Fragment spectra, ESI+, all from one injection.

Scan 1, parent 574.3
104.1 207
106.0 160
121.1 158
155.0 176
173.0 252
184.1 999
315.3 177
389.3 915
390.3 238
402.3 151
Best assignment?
A weak lead: LPS 22:4, C28H48NO9P, [M+H]+. Confidence 0.57. Elutes at 6.5 min.

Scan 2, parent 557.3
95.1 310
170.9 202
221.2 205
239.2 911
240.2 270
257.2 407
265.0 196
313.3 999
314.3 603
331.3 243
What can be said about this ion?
The ion is C25H49O11S+. A better scan would help confirm this. Elutes at 6.3 min.

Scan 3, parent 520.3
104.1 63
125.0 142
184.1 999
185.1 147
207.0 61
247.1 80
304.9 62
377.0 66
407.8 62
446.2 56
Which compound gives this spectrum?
A weak lead: LPC 18:2, C26H50NO7P, [M+H]+. A better scan would help confirm this. Confidence 0.52. Elutes at 6.0 min.

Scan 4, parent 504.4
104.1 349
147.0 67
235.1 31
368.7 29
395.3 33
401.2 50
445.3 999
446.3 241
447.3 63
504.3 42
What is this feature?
Tentative composition C26H51NO6P+. A better scan would help confirm this. Confidence 0.69. Elutes at 6.4 min.

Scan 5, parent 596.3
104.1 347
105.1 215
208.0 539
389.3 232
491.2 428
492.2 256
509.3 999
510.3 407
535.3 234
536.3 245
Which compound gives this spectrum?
A weak lead: LPS 22:4, C28H48NO9P, [M+Na]+. A better scan would help confirm this. Confidence 0.53. Elutes at 6.5 min.

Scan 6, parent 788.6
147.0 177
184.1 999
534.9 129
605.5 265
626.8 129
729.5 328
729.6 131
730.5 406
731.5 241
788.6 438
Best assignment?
Tentative composition C44H80NNaO7P+. Another ion of the same compound would help confirm this. Confidence 0.72. Elutes at 8.6 min.

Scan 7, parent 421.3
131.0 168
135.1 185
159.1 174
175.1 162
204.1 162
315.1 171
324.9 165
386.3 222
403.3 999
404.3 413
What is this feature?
Tentative composition C25H41O5+. A better scan would help confirm this. Elutes at 7.3 min.

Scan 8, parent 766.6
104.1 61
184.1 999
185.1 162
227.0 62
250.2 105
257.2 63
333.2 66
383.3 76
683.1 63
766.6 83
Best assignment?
Tentative composition C44H81NO7P+. A better scan would help confirm this. Confidence 0.87. Elutes at 8.3 min.

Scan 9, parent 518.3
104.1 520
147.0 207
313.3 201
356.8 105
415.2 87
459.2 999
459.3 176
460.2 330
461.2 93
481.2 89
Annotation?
Tentative composition C26H49NO7P+. A better scan would help confirm this. Confidence 0.61. Elutes at 6.2 min.

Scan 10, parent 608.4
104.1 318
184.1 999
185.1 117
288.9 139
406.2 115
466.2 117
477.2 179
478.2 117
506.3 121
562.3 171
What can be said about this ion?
A weak lead: PC 23:0, C31H62NO8P, [M+H]+. A better scan would help confirm this. Confidence 0.68. Elutes at 6.8 min.

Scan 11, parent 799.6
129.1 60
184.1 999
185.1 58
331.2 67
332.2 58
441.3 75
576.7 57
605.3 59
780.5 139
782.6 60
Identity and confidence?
Tentative composition C44H81NO9P+. What was isolated is the M+1 isotope of that ion. Confidence 0.52. Elutes at 8.4 min.

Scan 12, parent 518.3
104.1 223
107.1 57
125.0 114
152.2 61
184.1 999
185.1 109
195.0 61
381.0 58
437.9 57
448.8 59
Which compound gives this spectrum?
A weak lead: LPC 18:3, C26H48NO7P, [M+H]+. Confidence 0.58. Elutes at 5.8 min.

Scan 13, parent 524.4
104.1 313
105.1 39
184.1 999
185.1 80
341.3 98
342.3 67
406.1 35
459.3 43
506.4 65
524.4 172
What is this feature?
Tentative composition C26H55NO7P+. A better scan would help confirm this. Confidence 0.79. Elutes at 6.8 min.

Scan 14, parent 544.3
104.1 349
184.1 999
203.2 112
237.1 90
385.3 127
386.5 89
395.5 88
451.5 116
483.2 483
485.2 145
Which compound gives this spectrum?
Tentative composition C28H51NO7P+. A better scan would help confirm this. Elutes at 6.0 min.

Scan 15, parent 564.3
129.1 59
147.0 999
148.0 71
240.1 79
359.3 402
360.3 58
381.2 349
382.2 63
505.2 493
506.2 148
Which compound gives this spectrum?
Likely the lipid LPC 20:5 (C28H48NO7P, [M+Na]+). Confidence 0.82. Elutes at 5.7 min.

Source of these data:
Species: Acropora yongei
Instrument: maXis
Extract: 70% methanol
Material: coral tissue extract
Method: C18 UPLC, positive ESI, maXis Q-TOF
Dataset: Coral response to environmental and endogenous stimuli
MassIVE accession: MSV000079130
